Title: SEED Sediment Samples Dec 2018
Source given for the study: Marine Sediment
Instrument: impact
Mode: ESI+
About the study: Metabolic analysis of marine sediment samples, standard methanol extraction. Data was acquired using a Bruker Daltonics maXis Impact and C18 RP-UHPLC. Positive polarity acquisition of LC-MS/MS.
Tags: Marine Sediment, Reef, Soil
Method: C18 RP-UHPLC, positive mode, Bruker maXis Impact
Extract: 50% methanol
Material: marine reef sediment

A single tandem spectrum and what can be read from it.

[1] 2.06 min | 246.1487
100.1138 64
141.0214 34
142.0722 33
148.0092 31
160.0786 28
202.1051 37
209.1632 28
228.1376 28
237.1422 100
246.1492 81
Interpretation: Ion formula probably C15H20NO2+. A better scan would help confirm this. Some main peaks are unassigned, so the spectrum may be mixed.
